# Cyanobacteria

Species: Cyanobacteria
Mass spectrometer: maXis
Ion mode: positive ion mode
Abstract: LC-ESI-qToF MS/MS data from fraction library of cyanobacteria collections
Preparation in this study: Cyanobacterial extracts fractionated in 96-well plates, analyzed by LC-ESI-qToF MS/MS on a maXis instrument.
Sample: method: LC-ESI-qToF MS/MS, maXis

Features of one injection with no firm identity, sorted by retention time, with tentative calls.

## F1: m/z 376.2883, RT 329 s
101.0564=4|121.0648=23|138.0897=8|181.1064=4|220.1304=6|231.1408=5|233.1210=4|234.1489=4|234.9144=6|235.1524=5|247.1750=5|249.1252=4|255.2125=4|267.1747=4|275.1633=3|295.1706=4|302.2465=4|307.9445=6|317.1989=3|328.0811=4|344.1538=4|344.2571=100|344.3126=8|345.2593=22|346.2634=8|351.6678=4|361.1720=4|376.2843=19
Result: Assigned ions: 344.2571 C22H34NO2+, 138.0897 C8H12NO+, 121.0648 C8H9O+. Tentative composition C23H38NO3+. (p = 0.59)

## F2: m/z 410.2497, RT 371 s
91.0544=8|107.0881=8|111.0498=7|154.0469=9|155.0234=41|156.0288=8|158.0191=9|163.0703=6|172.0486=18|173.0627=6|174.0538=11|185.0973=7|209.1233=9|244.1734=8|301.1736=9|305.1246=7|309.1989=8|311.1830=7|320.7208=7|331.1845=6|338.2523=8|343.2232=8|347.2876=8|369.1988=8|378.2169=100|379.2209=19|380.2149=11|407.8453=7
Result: Tentative composition C23H37ClNO3+. A better scan would help confirm this. (p = 0.60).
Possible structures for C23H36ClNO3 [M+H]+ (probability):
- Malyngamide Y, CCCCCC(CC=CCCC(=O)NCC(=CCl)C1=CCCC(C)C1=O)OC: 0.21
- other: 0.79

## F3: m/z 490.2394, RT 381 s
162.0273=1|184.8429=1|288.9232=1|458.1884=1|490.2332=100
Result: Tentative composition C25H38ClNNaO5+. Another ion of the same compound would help confirm this.

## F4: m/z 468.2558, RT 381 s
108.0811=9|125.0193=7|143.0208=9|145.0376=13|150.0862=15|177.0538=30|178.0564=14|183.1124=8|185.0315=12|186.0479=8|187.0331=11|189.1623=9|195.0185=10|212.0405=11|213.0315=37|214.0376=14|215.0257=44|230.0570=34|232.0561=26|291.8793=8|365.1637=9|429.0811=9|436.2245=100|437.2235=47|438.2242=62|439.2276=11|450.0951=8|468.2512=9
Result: Tentatively Malyngamide T, CCCCCCCC(CC=CCCC(=O)NCC(=CCl)Cc1cc(OC)cc(=O)o1)OC or a related isomer (C25H38ClNO5, [M+H]+). A better scan would help confirm this. (p = 0.50).
Possible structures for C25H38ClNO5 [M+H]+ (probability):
- Malyngamide T, CCCCCCCC(CC=CCCC(=O)NCC(=CCl)Cc1cc(OC)cc(=O)o1)OC: 0.24
- other: 0.76

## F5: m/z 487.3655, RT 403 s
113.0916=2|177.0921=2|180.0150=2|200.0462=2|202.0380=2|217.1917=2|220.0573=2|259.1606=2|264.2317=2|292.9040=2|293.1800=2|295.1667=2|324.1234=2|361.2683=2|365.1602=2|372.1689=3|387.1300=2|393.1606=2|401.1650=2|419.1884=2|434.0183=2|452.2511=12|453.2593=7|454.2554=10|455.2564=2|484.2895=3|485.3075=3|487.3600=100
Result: Tentative composition C25H52NaO7+. Another ion of the same compound would help confirm this.

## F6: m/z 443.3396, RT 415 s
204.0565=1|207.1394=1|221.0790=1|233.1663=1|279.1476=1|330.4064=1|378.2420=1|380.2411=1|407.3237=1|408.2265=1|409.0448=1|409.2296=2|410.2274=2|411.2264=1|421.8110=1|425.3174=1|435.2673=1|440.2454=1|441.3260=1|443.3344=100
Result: Tentative composition C23H48NaO6+. Another ion of the same compound would help confirm this.

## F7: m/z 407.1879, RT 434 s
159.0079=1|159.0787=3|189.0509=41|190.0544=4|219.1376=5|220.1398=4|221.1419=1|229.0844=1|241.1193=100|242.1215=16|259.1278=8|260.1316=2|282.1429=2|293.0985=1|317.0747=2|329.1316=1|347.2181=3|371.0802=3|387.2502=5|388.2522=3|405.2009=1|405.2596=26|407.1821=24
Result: Fragment formulas: 259.1278 C14H20NaO3+, 189.0509 C9H10NaO3+. C23H28NaO5+; most likely C23H28O5 as [M+Na]+. No structure assigned. (p = 0.78)

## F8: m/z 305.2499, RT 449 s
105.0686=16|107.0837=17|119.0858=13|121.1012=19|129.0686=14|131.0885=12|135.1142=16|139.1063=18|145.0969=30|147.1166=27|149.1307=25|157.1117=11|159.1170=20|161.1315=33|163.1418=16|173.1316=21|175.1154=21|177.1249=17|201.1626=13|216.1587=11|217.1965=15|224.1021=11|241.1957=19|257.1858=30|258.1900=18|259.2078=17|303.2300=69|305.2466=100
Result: Tentative composition C20H33O2+.

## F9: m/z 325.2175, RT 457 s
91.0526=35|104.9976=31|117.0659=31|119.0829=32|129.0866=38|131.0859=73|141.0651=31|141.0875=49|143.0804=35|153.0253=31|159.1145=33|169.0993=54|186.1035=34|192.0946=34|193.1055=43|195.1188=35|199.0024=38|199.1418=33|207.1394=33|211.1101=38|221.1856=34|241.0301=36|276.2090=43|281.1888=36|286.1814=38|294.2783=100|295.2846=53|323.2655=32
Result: Tentative composition C20H30NaO2+. Another ion of the same compound would help confirm this.

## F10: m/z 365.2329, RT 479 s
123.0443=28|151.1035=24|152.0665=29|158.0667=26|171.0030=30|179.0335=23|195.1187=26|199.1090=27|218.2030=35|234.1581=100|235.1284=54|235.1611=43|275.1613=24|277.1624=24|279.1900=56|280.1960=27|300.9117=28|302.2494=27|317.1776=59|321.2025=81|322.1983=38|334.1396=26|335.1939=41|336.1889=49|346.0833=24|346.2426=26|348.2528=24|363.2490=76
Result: Tentative composition C19H34NaO5+. A better scan would help confirm this.

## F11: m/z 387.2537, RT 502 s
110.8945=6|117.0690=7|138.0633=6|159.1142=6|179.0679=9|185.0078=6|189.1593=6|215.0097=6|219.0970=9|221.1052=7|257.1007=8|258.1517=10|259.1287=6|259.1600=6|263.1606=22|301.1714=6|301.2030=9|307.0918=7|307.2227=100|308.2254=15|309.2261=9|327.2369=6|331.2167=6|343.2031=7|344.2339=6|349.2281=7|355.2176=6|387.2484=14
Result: Tentative composition C24H35O4+. A better scan would help confirm this. Some main peaks are unassigned, so the spectrum may be mixed.

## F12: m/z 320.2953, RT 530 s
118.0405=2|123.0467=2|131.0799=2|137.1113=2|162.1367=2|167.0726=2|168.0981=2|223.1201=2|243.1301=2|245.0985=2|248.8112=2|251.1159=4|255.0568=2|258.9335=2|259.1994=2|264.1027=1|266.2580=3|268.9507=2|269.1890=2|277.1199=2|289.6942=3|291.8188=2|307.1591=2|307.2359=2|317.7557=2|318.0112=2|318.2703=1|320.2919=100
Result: Tentative composition C19H39NNaO+. Another ion of the same compound would help confirm this.

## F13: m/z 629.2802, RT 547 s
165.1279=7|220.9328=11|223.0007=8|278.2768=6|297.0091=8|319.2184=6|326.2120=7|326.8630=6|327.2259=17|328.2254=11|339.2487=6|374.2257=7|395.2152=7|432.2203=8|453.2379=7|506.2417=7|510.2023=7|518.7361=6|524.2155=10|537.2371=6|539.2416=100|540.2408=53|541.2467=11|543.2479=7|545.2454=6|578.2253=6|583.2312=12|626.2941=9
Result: Tentative composition C36H38N4NaO5+. A better scan would help confirm this. (p = 0.75)

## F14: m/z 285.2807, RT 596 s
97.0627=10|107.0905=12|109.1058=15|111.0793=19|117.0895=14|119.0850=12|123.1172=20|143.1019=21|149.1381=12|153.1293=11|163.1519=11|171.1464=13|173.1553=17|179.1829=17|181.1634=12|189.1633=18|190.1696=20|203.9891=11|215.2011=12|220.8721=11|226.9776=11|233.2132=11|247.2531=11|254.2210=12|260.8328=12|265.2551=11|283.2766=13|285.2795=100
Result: Tentative composition C18H37O2+. A better scan would help confirm this. Some main peaks are unassigned, so the spectrum may be mixed.

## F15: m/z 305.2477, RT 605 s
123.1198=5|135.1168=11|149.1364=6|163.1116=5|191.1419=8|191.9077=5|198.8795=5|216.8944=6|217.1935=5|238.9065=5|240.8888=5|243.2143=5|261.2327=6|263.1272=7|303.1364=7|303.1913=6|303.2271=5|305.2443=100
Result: Composition C18H34NaO2+; not identified further. Another ion of the same compound would help confirm this.

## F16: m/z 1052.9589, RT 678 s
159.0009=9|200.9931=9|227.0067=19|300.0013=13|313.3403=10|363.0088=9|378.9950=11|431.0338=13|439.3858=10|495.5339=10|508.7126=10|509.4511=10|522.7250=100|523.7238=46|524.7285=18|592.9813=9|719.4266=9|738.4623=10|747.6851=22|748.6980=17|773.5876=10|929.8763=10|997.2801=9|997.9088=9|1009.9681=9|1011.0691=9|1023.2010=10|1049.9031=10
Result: Fragments: 748.6980 C51H90NO2+, 747.6851 C48H91O5+, 509.4511 C32H61O4+. Tentative composition C68H126NO6+. Some main peaks are unassigned, so the spectrum may be mixed.
